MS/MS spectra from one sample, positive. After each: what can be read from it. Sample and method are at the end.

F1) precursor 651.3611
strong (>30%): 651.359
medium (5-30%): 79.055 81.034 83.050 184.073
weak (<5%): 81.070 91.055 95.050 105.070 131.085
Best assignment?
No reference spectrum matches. Formula: undetermined. Small ions: 131.085 C10H11+, 105.070 C8H9+, 95.050 C6H7O+, 91.055 C7H7+, 83.050 C5H7O+, 81.070 C6H9+, 81.034 C5H5O+, 79.055 C6H7+. Commonly read as 91.055 (benzyl or tropylium), though other structures fit. RT 214 s.

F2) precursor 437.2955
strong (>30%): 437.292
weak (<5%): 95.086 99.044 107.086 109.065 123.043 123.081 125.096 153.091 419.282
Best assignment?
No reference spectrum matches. Formula: undetermined. Small ions: 109.065 C7H9O+, 107.086 C8H11+, 99.044 C5H7O2+, 95.086 C7H11+. RT 209 s.

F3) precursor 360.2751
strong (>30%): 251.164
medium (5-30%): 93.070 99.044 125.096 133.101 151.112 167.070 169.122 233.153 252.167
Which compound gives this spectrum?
Ion formula probably C19H38NO5+. The call may need more than this one scan. RT 215 s.
Assigned peaks: 169.122: C10H17O2+ loss of C9H21NO3; 167.070: C9H11O3+ loss of C10H27NO2; 151.112: C10H15O+; 133.101: C10H13+; 99.044: C5H7O2+; 93.070: C7H9+

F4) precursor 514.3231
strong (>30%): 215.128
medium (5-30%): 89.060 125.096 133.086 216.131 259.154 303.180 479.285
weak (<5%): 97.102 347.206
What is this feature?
C23H48NO11+; most likely C23H44O11 as [M+NH4]+. No structure assigned. RT 206 s.
Assigned peaks: 479.285: C23H43O10+ loss of H2O + NH3; 259.154: C13H23O5+; 215.128: C11H19O4+; 133.086: C6H13O3+; 97.102: C7H13+; 89.060: C4H9O2+

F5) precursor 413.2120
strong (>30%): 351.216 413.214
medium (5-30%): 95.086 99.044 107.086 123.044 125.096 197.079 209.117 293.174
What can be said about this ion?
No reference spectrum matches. Formula: undetermined. Small ions: 123.044 C7H7O2+, 107.086 C8H11+, 99.044 C5H7O2+, 95.086 C7H11+. RT 215 s.

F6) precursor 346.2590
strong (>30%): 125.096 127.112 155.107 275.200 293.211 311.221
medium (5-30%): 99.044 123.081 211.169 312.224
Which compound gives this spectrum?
C18H36NO5+; most likely C18H32O5 as [M+NH4]+. No structure assigned. RT 209 s.
Assigned peaks: 311.221: C18H31O4+ loss of H2O + NH3; 293.211: C18H29O3+ loss of 2 H2O + NH3; 275.200: C18H27O2+ loss of H9NO3; 211.169: C13H23O2+ loss of C5H13NO3; 155.107: C9H15O2+ loss of C9H21NO3; 127.112: C8H15O+; 99.044: C5H7O2+

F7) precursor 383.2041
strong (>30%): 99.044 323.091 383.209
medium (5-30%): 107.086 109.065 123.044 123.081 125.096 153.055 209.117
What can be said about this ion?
Ion formula probably C18H32NaO7+. Another ion of the same compound would help confirm this. RT 212 s.
Assigned peaks: 209.117: C12H17O3+ loss of C6H15NaO4; 153.055: C8H9O3+; 123.044: C7H7O2+; 109.065: C7H9O+; 107.086: C8H11+; 99.044: C5H7O2+

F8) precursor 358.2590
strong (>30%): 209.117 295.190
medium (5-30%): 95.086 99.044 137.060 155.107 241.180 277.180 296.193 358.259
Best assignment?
C19H36NO5+; most likely C19H32O5 as [M+NH4]+. No structure assigned. This scan alone may not settle the call. RT 209 s.
Assigned peaks: 358.259: C19H36NO5+ precursor; 295.190: C17H27O4+ loss of C2H9NO; 277.180: C17H25O3+ loss of C2H11NO2; 241.180: C14H25O3+ loss of C5H11NO2; 155.107: C9H15O2+; 137.060: C8H9O2+; 99.044: C5H7O2+; 95.086: C7H11+

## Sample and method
Listed for the study as a whole: Homo sapiens, environmental samples
MS platform: Orbitrap (Q-Exactive)
Preparation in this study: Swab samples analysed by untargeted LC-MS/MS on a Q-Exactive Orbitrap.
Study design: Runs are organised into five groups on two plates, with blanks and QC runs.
Sample: material: swab
MassIVE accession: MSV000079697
